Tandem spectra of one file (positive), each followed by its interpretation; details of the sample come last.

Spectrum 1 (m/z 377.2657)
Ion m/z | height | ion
274.1927 | 999 | C18H26O2+•
240.2318 | 391 | 
276.1898 | 259 | 
275.1961 | 203 | 
238.2162 | 146 | 
241.2351 | 58 | 
95.0859 | 46 | C7H11+
209.1168 | 45 | C12H17O3+
109.1013 | 43 | C8H13+
183.1741 | 43 | C12H23O+
107.0858 | 40 | 
121.1012 | 38 | 
81.0704 | 38 | 
125.0962 | 37 | 
93.0703 | 34 | 
127.1117 | 29 | 
123.0804 | 28 | 
99.0444 | 28 | 
149.0958 | 27 | 
133.1011 | 27 | 
109.0650 | 27 | 
155.1064 | 26 | 
Annotation: Likely formula C23H36O4 ([M+H]+, ion C23H37O4+). Observed at 4.4 min.

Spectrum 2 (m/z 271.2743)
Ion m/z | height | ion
240.2317 | 999 | C15H30NO+ loss of CH5N
271.2738 | 369 | C16H35N2O+ precursor
241.2351 | 203 | 
254.2473 | 134 | C16H32NO+ loss of NH3
255.2507 | 30 | 
183.1741 | 29 | 
95.0859 | 29 | 
109.1014 | 22 | 
Annotation: Tentatively N-[3-(methylamino)propyl]dodecanamide, CCCCCCCCCCCC(=O)NCCCNC or a related isomer (C16H34N2O, [M+H]+). Observed at 4.4 min.
Structure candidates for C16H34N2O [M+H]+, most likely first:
- N-[3-(methylamino)propyl]dodecanamide, CCCCCCCCCCCC(=O)NCCCNC (66%)
- none of these (34%)

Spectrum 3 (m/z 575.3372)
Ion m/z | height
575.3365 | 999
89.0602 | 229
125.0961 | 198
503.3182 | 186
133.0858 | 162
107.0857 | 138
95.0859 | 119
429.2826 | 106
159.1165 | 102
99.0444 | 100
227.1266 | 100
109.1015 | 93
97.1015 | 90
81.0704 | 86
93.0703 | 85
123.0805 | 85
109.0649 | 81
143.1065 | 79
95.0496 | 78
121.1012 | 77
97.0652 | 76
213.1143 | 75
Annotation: Small ions: 159.1165 C12H15+, 143.1065 C8H15O2+, 125.0961 C8H13O+, 123.0805 C8H11O+, 121.1012 C9H13+, 109.1015 C8H13+, 109.0649 C7H9O+, 107.0857 C8H11+, 99.0444 C5H7O2+, 97.1015 C7H13+, 97.0652 C6H9O+, 95.0859 C7H11+, 95.0496 C6H7O+, 93.0703 C7H9+, 89.0602 C4H9O2+, 81.0704 C6H9+. Observed at 4.4 min.

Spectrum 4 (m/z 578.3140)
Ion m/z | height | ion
227.1274 | 999 | C12H19O4+
125.0961 | 472 | C8H13O+
189.1119 | 351 | C9H17O4+
397.2217 | 313 | C21H33O7+
373.1852 | 263 | C18H29O8+
415.2319 | 254 | C21H35O8+
97.1015 | 240 | C7H13+
245.1375 | 182 | C12H21O5+
89.0601 | 154 | C4H9O2+
213.1116 | 153 | C11H17O4+
228.1309 | 143 | 
107.0857 | 117 | C8H11+
463.2657 | 112 | 
185.0806 | 101 | C9H13O4+
83.0861 | 96 | C6H11+
543.2739 | 90 | 
159.1165 | 88 | C12H15+
525.2659 | 87 | 
171.1007 | 86 | C9H15O3+
95.0859 | 85 | C7H11+
363.2145 | 84 | 
153.0909 | 84 | C9H13O2+
Annotation: Ion formula probably C27H48NO12+. Observed at 4.5 min.

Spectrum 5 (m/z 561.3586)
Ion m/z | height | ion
561.3597 | 999 | C27H54NaO10+ precursor
227.1274 | 280 | C12H19O4+
125.0961 | 180 | C8H13O+
189.1120 | 127 | C9H17O4+
97.1015 | 98 | C7H13+
89.0602 | 89 | C4H9O2+
397.2215 | 75 | 
133.0859 | 62 | 
415.2325 | 61 | 
107.0858 | 61 | C8H11+
245.1375 | 57 | C12H21O5+
373.1850 | 55 | C16H30NaO8+
95.0859 | 51 | C7H11+
228.1310 | 46 | 
123.0805 | 45 | C8H11O+
99.0444 | 44 | C5H7O2+
81.0704 | 44 | C6H9+
183.1740 | 41 | C12H23O+
153.0908 | 39 | C9H13O2+
93.0703 | 38 | C7H9+
83.0497 | 38 | C5H7O+
83.0860 | 36 | C6H11+
Annotation: Likely formula C27H54O10 ([M+Na]+, ion C27H54NaO10+). This ion alone may not settle the call. Observed at 4.5 min.

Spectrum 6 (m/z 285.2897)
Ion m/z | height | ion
240.2317 | 999 | C15H30NO+ loss of C2H7N
285.2895 | 591 | C17H37N2O+ precursor
241.2351 | 208 | 
183.1740 | 25 | 
86.0968 | 20 | 
Annotation: [M+H]+ of C17H36N2O; probably N-[3-(Dimethylamino)propyl]dodecanamide, CCCCCCCCCCCC(=O)NCCCN(C)C or a near isomer. Likely class: Fatty Acyls. Observed at 4.5 min.
Structure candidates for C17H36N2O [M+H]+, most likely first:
- N-[3-(Dimethylamino)propyl]dodecanamide, CCCCCCCCCCCC(=O)NCCCN(C)C (90%)
- none of these (10%)

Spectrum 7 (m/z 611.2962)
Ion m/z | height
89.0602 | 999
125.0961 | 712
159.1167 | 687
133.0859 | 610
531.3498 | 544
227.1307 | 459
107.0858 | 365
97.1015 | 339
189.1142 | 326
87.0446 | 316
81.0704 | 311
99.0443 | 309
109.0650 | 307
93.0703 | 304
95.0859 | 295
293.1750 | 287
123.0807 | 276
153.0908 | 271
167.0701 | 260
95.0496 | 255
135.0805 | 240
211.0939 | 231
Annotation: Ranked ion formulas (unconfirmed): C33H43N2O9+ 0.17. Small ions: 159.1167 C12H15+, 135.0805 C9H11O+, 125.0961 C8H13O+, 123.0807 C8H11O+, 109.0650 C7H9O+, 107.0858 C8H11+, 99.0443 C5H7O2+, 97.1015 C7H13+, 95.0859 C7H11+, 95.0496 C6H7O+, 93.0703 C7H9+, 89.0602 C4H9O2+, 87.0446 C4H7O2+, 81.0704 C6H9+. Observed at 4.4 min.

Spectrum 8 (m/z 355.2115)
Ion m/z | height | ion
167.1065 | 999 | C10H15O2+
107.0858 | 715 | C8H11+
189.1120 | 145 | C9H17O4+
149.0960 | 143 | C10H13O+
125.0962 | 125 | C8H13O+
121.1013 | 124 | C9H13+
168.1100 | 124 | 
93.0702 | 78 | C7H9+
97.1016 | 73 | C7H13+
108.0891 | 65 | 
95.0859 | 64 | C7H11+
81.0703 | 62 | C6H9+
98.9846 | 51 | 
187.0365 | 50 | 
355.2081 | 44 | C19H31O6+ precursor
109.1013 | 41 | C8H13+
153.0908 | 39 | 
111.0807 | 37 | 
123.0807 | 36 | 
99.0444 | 35 | 
109.0651 | 33 | 
97.0652 | 32 | 
Annotation: Likely formula C19H30O6 ([M+H]+, ion C19H31O6+). Observed at 4.4 min.

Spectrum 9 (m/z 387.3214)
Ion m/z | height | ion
284.2578 | 999 | C17H34NO2+
266.2473 | 266 | C17H32NO+
285.2611 | 234 | 
267.2505 | 55 | 
98.0603 | 53 | C5H8NO+
100.0760 | 38 | 
125.0962 | 36 | 
97.1014 | 31 | 
107.0858 | 30 | 
81.0704 | 29 | 
95.0859 | 27 | 
83.0860 | 26 | 
93.0703 | 25 | 
109.1013 | 22 | 
137.0597 | 22 | 
111.0807 | 21 | 
Annotation: Likely formula C21H42N2O4 ([M+H]+, ion C21H43N2O4+). Observed at 4.4 min.
Structure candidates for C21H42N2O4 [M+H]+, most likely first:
- CCCCCCCCCCCC(O)CC(=O)NCCC[N+](C)(C)CC(=O)[O-] (in silico) (7%)
- C[N+](C)(CCCNC(=O)CCCCCCCCCCCCCO)CC(=O)[O-] (in silico) (3%)
- none of these (90%)

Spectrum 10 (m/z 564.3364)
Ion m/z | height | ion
227.1274 | 999 | C12H19O4+
189.1119 | 838 | C9H17O4+
125.0961 | 797 | C8H13O+
245.1379 | 525 | C12H21O5+
97.1015 | 492 | C7H13+
213.1118 | 473 | C11H17O4+
83.0860 | 448 | C6H11+
175.0964 | 440 | C8H15O4+
143.0701 | 388 | C7H11O3+
511.2895 | 377 | C27H43O9+ loss of 2 H2O + NH3
529.3004 | 375 | C27H45O10+ loss of H2O + NH3
359.2057 | 348 | C18H31O7+
341.1952 | 341 | C18H29O6+
111.0806 | 317 | C7H11O+
369.2278 | 303 | C20H33O6+
387.2008 | 265 | C19H31O8+
373.2218 | 263 | C19H33O7+
387.2397 | 234 | 
355.2108 | 232 | C19H31O6+
231.1221 | 230 | C11H19O5+
199.0962 | 226 | C10H15O4+
401.2159 | 207 | C20H33O8+
Annotation: Ion formula probably C27H50NO11+. Observed at 4.5 min.

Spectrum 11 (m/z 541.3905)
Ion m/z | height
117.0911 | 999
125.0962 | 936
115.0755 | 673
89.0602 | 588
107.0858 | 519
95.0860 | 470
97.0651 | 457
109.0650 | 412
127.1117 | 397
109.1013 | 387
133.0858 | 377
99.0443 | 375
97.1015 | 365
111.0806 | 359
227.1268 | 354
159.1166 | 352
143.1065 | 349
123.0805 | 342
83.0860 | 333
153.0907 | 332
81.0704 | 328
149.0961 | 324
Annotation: Small ions: 159.1166 C12H15+, 149.0961 C10H13O+, 143.1065 C8H15O2+, 127.1117 C8H15O+, 125.0962 C8H13O+, 123.0805 C8H11O+, 117.0911 C6H13O2+, 115.0755 C6H11O2+, 111.0806 C7H11O+, 109.1013 C8H13+, 109.0650 C7H9O+, 107.0858 C8H11+, 99.0443 C5H7O2+, 97.1015 C7H13+, 97.0651 C6H9O+, 95.0860 C7H11+, 89.0602 C4H9O2+, 83.0860 C6H11+, 81.0704 C6H9+. Observed at 4.4 min.

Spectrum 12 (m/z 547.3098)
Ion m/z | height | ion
125.0961 | 999 | C8H13O+
227.1274 | 983 | C12H19O4+
189.1118 | 976 | C9H17O4+
83.0860 | 621 | C6H11+
97.1015 | 588 | C7H13+
175.0963 | 576 | C8H15O4+
213.1118 | 537 | C11H17O4+
245.1377 | 471 | C12H21O5+
143.0701 | 430 | C7H11O3+
111.0806 | 393 | C7H11O+
341.1953 | 299 | C18H29O6+
529.2997 | 265 | C27H45O10+ loss of H2O
511.2894 | 263 | C27H43O9+ loss of 2 H2O
359.2057 | 257 | C18H31O7+
369.2278 | 252 | C20H33O6+
373.2216 | 245 | C19H33O7+
355.2108 | 238 | C19H31O6+
129.0910 | 233 | C7H13O2+
199.0961 | 220 | C10H15O4+
107.0857 | 217 | C8H11+
157.0858 | 213 | C8H13O3+
231.1219 | 208 | C11H19O5+
Annotation: Ion formula probably C27H47O11+. Observed at 4.5 min.

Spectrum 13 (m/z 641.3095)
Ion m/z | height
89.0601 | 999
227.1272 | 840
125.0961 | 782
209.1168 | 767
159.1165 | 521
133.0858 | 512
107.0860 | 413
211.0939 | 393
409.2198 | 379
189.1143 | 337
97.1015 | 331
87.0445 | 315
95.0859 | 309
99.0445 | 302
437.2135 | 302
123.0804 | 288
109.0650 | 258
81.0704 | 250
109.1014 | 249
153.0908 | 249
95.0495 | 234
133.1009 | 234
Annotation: Small ions: 159.1165 C12H15+, 125.0961 C8H13O+, 123.0804 C8H11O+, 109.1014 C8H13+, 109.0650 C7H9O+, 107.0860 C8H11+, 99.0445 C5H7O2+, 97.1015 C7H13+, 95.0859 C7H11+, 95.0495 C6H7O+, 89.0601 C4H9O2+, 87.0445 C4H7O2+, 81.0704 C6H9+. Observed at 4.4 min.

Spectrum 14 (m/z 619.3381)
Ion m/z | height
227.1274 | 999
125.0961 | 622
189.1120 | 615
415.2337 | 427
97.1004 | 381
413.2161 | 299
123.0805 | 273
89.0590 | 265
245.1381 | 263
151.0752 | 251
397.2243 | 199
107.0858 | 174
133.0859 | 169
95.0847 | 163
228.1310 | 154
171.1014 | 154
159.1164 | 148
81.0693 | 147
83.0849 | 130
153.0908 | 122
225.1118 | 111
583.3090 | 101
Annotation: Small ions: 159.1164 C12H15+, 125.0961 C8H13O+, 123.0805 C8H11O+, 107.0858 C8H11+, 95.0847 C7H11+, 89.0590 C4H9O2+, 83.0849 C6H11+, 81.0693 C6H9+. Observed at 4.4 min.

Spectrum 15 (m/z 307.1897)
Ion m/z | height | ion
307.1887 | 999 | C18H27O4+ precursor
289.1794 | 940 | C18H25O3+ loss of H2O
291.1994 | 671 | 
205.1221 | 648 | C13H17O2+
95.0859 | 544 | C7H11+
107.0858 | 516 | C8H11+
123.0805 | 493 | C8H11O+
99.0444 | 473 | C5H7O2+
193.1222 | 444 | C12H17O2+
135.0804 | 443 | C9H11O+
93.0702 | 431 | C7H9+
81.0704 | 420 | C6H9+
109.0650 | 412 | C7H9O+
109.1014 | 392 | C8H13+
163.0751 | 389 | C10H11O2+
99.0808 | 388 | C6H11O+
125.0961 | 338 | C8H13O+
153.0908 | 318 | C9H13O2+
121.1013 | 316 | C9H13+
95.0496 | 304 | C6H7O+
273.1890 | 303 | 
119.0856 | 297 | C9H11+
Annotation: A weak lead: FA 18:5;O2, C18H26O4, [M+H]+. Observed at 4.5 min.

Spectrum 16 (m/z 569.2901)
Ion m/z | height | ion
569.2922 | 999 | C27H46NaO11+ precursor
125.0961 | 146 | C8H13O+
381.1879 | 107 | C18H30NaO7+
227.1274 | 106 | C12H19O4+
89.0602 | 85 | C4H9O2+
189.1118 | 83 | C9H17O4+
97.1016 | 78 | C7H13+
107.0858 | 64 | C8H11+
95.0859 | 62 | C7H11+
211.0938 | 60 | C9H16NaO4+
395.2033 | 59 | C19H32NaO7+
83.0860 | 58 | C6H11+
409.2277 | 53 | 
115.0756 | 53 | C6H11O2+
131.0703 | 50 | C6H11O3+
133.0859 | 47 | 
123.0805 | 47 | C8H11O+
153.0911 | 46 | C9H13O2+
149.0959 | 46 | C10H13O+
99.0444 | 44 | C5H7O2+
93.0704 | 44 | C7H9+
81.0704 | 42 | C6H9+
Annotation: Ion formula probably C27H46NaO11+. This ion alone may not settle the call. Observed at 4.5 min.

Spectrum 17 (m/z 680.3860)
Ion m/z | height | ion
227.1273 | 999 | C12H19O4+
189.1119 | 766 | C9H17O4+
125.0961 | 736 | C8H13O+
97.1016 | 407 | C7H13+
475.2532 | 332 | C23H39O10+
89.0601 | 315 | C4H9O2+
415.2317 | 297 | C21H35O8+
121.1012 | 263 | C9H13+
107.0858 | 258 | C8H11+
133.0859 | 247 | 
245.1376 | 236 | C12H21O5+
457.2418 | 226 | C23H37O9+
627.3366 | 224 | C32H51O12+ loss of 2 H2O + NH3
184.0732 | 191 | C9H12O4+•
228.1306 | 187 | 
149.0961 | 181 | C10H13O+
171.1015 | 176 | C9H15O3+
167.1065 | 174 | C10H15O2+
153.0909 | 149 | C9H13O2+
185.1193 | 148 | C13H15N+•
83.0861 | 148 | C6H11+
93.0703 | 141 | C7H9+
Annotation: Ion formula probably C32H58NO14+. Observed at 4.5 min.

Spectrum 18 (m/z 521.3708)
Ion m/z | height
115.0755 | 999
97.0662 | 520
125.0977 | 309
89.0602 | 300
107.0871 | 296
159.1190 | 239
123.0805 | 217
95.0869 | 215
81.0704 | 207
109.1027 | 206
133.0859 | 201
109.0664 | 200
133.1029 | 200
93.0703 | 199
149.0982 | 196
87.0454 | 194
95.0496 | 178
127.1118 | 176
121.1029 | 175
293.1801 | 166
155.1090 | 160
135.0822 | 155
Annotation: Small ions: 127.1118 C8H15O+, 123.0805 C8H11O+, 115.0755 C6H11O2+, 95.0496 C6H7O+, 93.0703 C7H9+, 89.0602 C4H9O2+, 81.0704 C6H9+. Observed at 4.4 min.

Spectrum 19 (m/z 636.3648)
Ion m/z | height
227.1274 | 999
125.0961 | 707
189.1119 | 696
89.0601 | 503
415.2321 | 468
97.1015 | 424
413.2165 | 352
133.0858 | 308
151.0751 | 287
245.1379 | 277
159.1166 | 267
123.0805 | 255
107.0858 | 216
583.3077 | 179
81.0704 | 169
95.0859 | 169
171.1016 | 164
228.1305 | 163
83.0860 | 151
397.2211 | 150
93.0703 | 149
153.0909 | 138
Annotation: Ranked ion formulas (unconfirmed): C34H55NO8P+ 0.40. Small ions: 171.1016 C9H15O3+, 159.1166 C12H15+, 125.0961 C8H13O+, 123.0805 C8H11O+, 107.0858 C8H11+, 97.1015 C7H13+, 95.0859 C7H11+, 93.0703 C7H9+, 89.0601 C4H9O2+, 83.0860 C6H11+, 81.0704 C6H9+. Observed at 4.4 min.

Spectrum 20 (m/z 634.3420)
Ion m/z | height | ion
227.1274 | 999 | C12H19O4+
189.1119 | 448 | C9H17O4+
125.0961 | 444 | C8H13O+
139.0752 | 420 | C8H11O2+
415.2321 | 320 | C21H35O8+
167.0701 | 296 | C9H11O3+
97.1015 | 270 | C7H13+
411.1994 | 261 | C21H31O8+
89.0602 | 189 | C4H9O2+
245.1375 | 178 | C12H21O5+
397.2216 | 156 | C21H33O7+
581.2922 | 146 | 
429.2091 | 131 | 
107.0857 | 126 | C8H11+
228.1308 | 125 | 
83.0860 | 123 | C6H11+
111.0806 | 117 | C7H11O+
213.1117 | 114 | C11H17O4+
505.3332 | 112 | 
93.0702 | 104 | C7H9+
171.1013 | 100 | C9H15O3+
153.0909 | 99 | C9H13O2+
Annotation: Ion formula probably C30H52NO13+. Observed at 4.5 min.

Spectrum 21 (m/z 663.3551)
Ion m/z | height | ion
227.1268 | 999 | C12H19O4+
125.0961 | 799 | C8H13O+
189.1118 | 781 | C9H17O4+
97.1015 | 441 | C7H13+
107.0858 | 281 | C8H11+
415.2316 | 244 | C21H35O8+
475.2532 | 226 | C23H39O10+
89.0601 | 223 | C4H9O2+
245.1415 | 220 | 
121.1012 | 216 | C9H13+
149.0958 | 208 | C10H13O+
171.1017 | 180 | C9H15O3+
95.0495 | 176 | C6H7O+
457.2434 | 166 | C23H37O9+
93.0703 | 157 | C7H9+
167.1065 | 153 | C10H15O2+
133.0860 | 145 | 
228.1302 | 145 | 
627.3365 | 142 | C32H51O12+ loss of 2 H2O
83.0860 | 142 | C6H11+
397.2215 | 138 | C21H33O7+
153.0906 | 130 | C9H13O2+
Annotation: Likely formula C32H54O14 ([M+H]+, ion C32H55O14+). Observed at 4.5 min.

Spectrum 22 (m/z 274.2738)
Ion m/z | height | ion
274.2735 | 999 | C16H36NO2+ precursor
198.1850 | 126 | 
88.0761 | 63 | 
256.2630 | 56 | C16H34NO+ loss of H2O
106.0865 | 53 | 
199.1884 | 22 | 
102.0916 | 22 | 
257.2662 | 11 | 
120.1021 | 9 | 
147.1163 | 6 | 
85.1016 | 6 | C6H13+
230.2475 | 5 | C14H32NO+ loss of C2H4O
81.0704 | 5 | C6H9+
Annotation: Composition C16H36NO2+; not identified further. Observed at 4.5 min.

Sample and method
Source given for the study: drinking fountain
Mass spectrometer: Q Exactive
Preparation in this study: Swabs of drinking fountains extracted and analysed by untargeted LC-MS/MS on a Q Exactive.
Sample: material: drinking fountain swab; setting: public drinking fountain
Study: Wide MS Course Human Habitat Group 5
Keywords: Metabolomics, Meta-metabolimcs
